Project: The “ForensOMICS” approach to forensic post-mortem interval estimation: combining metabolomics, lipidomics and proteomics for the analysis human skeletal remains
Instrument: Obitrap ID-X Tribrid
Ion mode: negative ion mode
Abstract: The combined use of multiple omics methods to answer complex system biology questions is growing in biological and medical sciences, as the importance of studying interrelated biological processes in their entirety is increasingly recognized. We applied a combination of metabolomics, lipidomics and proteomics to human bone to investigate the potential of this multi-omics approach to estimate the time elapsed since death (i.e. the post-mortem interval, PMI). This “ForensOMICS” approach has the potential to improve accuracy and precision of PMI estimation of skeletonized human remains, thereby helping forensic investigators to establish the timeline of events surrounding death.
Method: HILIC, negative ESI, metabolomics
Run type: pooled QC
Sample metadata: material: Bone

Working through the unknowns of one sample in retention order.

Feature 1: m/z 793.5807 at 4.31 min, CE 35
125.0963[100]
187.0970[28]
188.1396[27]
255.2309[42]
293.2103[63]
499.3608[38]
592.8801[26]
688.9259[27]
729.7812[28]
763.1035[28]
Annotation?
Likely formula C46H82O10 ([M-H]-, ion C46H81O10-). Class: Glycerolipids. A better scan would help confirm this. (p = 0.82) The spectrum may be mixed.

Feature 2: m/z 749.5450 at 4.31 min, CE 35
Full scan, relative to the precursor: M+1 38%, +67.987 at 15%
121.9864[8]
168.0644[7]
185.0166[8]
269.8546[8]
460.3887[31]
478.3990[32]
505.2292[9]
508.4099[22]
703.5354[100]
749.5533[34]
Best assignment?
Peaks explained: 703.5354 C40H71N4O6-, 460.3887 C28H50N3O2-. Best ion formula, uncertain: C41H73N4O8-. (p = 0.55)

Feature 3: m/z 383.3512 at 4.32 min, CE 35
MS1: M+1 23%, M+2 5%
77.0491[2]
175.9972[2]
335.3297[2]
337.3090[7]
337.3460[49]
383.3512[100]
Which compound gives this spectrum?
Main product ions: 337.3460 C23H45O-, 337.3090 C22H41O2-, 335.3297 C23H43O-. Best ion formula, uncertain: C24H47O3-. (p = 0.66)

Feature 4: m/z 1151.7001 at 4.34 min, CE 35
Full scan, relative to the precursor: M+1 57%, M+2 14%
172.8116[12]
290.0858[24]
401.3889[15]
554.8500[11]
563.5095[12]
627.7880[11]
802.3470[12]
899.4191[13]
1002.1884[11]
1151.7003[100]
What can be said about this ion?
Best ion formula, uncertain: C57H103N2O21-. A better scan would help confirm this.

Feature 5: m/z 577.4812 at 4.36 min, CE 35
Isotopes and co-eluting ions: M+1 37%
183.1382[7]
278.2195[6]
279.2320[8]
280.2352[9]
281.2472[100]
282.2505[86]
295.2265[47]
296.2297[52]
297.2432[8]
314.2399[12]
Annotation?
Fragment formulas: 297.2432 C18H33O3-, 295.2265 C18H31O3-, 281.2472 C18H33O2-, 279.2320 C18H31O2-, 183.1382 C11H19O2-. Composition C36H65O5-; not identified further. Some main peaks are unassigned, so the spectrum may be mixed.

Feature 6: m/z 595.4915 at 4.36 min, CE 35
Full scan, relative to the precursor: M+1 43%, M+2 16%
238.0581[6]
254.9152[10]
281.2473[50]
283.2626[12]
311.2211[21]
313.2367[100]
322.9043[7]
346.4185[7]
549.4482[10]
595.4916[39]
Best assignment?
Assigned ions: 549.4482 C34H61O5-, 313.2367 C18H33O4-, 311.2211 C18H31O4-, 283.2626 C18H35O2-, 281.2473 C18H33O2-. Best ion formula, uncertain: C36H67O6-. (p = 0.82)

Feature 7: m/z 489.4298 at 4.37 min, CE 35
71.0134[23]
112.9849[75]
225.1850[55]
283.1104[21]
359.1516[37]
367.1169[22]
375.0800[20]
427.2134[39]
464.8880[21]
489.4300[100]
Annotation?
Best ion formula, uncertain: C32H57O3-. A better scan would help confirm this. Some main peaks are unassigned, so the spectrum may be mixed.

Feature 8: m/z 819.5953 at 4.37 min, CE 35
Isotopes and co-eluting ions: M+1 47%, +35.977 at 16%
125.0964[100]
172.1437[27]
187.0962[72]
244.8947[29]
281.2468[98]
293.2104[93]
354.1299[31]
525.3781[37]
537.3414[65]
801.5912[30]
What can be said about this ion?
Fragment formulas: 281.2468 C18H33O2-, 125.0964 C8H13O-. Best ion formula, uncertain: C48H83O10-.

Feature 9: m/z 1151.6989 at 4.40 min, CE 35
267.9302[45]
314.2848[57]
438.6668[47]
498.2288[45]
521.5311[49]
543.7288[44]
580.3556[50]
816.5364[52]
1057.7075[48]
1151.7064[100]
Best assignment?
Best ion formula, uncertain: C57H103N2O21-. A better scan would help confirm this.

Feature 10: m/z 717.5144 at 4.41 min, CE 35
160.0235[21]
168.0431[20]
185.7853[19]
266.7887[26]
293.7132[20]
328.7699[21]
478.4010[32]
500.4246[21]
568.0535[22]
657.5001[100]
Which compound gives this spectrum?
Composition C38H74N2O8P-; not identified further. A better scan would help confirm this. The spectrum may be mixed.

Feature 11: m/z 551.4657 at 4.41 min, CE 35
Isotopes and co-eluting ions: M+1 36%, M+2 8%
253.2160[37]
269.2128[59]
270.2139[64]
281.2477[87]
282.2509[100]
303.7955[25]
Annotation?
Best ion formula, uncertain: C34H63O5-. Some main peaks are unassigned, so the spectrum may be mixed.

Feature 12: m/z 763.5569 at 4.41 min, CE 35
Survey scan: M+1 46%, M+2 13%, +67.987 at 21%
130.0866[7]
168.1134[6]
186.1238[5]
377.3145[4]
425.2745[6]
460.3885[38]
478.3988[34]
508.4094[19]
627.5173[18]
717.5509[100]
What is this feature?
Best ion formula, uncertain: C42H75N4O8-. (p = 0.55)

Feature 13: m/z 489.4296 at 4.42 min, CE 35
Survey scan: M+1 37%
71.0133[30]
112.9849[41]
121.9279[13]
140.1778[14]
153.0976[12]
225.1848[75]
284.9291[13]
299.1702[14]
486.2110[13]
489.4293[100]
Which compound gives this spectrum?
Best ion formula, uncertain: C32H57O3-. A better scan would help confirm this.

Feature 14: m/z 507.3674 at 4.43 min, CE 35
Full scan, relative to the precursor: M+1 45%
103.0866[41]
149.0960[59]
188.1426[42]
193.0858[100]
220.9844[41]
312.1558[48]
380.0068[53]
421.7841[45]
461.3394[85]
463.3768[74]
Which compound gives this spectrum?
Likely formula C30H52O6 ([M-H]-, ion C30H51O6-). A better scan would help confirm this. (p = 0.75)

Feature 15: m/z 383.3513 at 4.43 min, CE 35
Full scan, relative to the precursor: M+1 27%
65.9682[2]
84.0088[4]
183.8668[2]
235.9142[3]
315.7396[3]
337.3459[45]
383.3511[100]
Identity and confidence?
Best ion formula, uncertain: C24H47O3-. (p = 0.73)

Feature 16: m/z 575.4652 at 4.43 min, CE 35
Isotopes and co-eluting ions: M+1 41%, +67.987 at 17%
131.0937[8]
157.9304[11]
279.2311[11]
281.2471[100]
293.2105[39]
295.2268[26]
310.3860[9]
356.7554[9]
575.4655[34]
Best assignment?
Fragments: 295.2268 C18H31O3-, 293.2105 C18H29O3-, 281.2471 C18H33O2-. Best ion formula, uncertain: C36H63O5-. (p = 0.84)

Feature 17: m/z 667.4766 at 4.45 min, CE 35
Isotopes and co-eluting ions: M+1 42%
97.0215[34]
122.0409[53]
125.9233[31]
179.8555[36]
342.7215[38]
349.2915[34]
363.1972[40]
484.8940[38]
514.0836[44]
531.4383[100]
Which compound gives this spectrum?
Best ion formula, uncertain: C38H67O9-. Another ion of the same compound would help confirm this. Some main peaks are unassigned, so the spectrum may be mixed.

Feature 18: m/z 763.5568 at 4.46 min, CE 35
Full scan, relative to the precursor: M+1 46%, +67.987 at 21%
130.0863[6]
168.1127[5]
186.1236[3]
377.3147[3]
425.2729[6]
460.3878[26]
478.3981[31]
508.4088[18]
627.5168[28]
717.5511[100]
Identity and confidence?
Best ion formula, uncertain: C42H75N4O8-. (p = 0.55)

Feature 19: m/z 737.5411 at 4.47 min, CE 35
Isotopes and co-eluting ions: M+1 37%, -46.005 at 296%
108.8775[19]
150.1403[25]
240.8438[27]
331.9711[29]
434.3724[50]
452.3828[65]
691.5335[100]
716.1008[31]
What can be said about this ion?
Fragments: 691.5335 C37H76N2O7P-, 452.3828 C24H55NO4P-. Best ion formula, uncertain: C38H78N2O9P-. (p = 0.50)

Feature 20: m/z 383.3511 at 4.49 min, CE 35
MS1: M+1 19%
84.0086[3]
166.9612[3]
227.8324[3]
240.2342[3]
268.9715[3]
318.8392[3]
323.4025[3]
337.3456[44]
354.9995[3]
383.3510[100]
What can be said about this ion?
Best ion formula, uncertain: C24H47O3-. (p = 0.65)

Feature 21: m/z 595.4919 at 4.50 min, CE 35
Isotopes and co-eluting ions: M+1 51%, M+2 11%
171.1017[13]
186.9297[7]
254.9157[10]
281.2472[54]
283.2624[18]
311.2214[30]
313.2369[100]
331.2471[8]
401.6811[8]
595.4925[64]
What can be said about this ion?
Best ion formula, uncertain: C36H67O6-. (p = 0.82)

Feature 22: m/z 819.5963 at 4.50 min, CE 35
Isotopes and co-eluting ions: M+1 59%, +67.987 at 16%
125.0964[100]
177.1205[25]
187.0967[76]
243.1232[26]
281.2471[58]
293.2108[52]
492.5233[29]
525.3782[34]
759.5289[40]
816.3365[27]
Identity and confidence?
Best ion formula, uncertain: C48H83O10-.

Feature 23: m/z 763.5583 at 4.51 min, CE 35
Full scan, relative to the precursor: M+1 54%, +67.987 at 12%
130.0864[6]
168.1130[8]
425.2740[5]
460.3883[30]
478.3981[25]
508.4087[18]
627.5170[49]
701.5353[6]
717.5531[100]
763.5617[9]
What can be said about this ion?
Composition C40H80N2O9P-; not identified further. A better scan would help confirm this. (p = 0.90)

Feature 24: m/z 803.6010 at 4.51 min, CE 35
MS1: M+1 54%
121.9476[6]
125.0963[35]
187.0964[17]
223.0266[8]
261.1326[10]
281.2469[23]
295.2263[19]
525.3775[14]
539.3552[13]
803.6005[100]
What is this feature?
Best ion formula, uncertain: C48H83O9-.

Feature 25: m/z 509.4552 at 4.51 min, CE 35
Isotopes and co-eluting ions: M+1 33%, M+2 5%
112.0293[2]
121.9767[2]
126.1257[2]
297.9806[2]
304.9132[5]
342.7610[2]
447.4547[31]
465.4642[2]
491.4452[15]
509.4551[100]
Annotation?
Likely formula C32H62O4 ([M-H]-, ion C32H61O4-). Class: Fatty Acyls. A better scan would help confirm this. (p = 0.74)

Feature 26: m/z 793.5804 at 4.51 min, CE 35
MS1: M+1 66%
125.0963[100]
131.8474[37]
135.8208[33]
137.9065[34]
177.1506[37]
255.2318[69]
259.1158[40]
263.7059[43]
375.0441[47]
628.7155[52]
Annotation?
Composition C46H81O10-; not identified further. A better scan would help confirm this.

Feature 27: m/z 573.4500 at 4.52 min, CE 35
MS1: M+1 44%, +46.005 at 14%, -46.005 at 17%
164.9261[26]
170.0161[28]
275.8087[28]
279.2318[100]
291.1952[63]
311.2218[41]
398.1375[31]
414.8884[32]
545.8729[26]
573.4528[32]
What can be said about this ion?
Composition C36H61O5-; not identified further. Class: Fatty Acyls. A better scan would help confirm this. (p = 0.95)

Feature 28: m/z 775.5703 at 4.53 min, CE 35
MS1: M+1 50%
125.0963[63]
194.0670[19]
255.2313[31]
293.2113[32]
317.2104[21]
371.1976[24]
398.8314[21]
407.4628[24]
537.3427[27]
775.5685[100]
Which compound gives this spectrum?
Likely formula C46H80O9 ([M-H]-, ion C46H79O9-). A better scan would help confirm this. (p = 0.82)

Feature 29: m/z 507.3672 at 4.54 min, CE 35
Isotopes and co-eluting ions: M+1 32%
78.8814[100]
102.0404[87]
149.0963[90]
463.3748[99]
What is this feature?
Composition C30H51O6-; not identified further. A better scan would help confirm this. (p = 0.92)

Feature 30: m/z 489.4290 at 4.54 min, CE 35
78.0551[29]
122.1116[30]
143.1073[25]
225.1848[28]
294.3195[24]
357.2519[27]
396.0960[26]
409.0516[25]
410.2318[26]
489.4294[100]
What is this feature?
Best ion formula, uncertain: C32H57O3-. A better scan would help confirm this.

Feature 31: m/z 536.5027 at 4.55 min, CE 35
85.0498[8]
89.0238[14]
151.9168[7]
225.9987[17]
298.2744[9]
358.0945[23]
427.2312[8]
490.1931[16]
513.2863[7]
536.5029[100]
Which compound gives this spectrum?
Best ion formula, uncertain: C34H66NO3-. A better scan would help confirm this. The spectrum may be mixed.

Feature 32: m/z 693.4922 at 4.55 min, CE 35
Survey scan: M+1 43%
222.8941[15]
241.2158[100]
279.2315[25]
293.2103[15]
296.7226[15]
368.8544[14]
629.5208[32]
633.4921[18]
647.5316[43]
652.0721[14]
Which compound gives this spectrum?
Best ion formula, uncertain: C38H68F3O7-. Another ion of the same compound would help confirm this.

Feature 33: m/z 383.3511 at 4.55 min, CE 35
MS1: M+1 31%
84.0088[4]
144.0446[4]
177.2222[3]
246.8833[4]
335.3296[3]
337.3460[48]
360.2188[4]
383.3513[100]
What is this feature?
Composition C24H47O3-; not identified further. A better scan would help confirm this. (p = 0.94)

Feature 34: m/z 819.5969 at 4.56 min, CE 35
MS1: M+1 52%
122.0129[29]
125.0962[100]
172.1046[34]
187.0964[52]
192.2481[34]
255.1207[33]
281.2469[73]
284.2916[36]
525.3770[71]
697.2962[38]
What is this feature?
Best ion formula, uncertain: C48H83O10-.
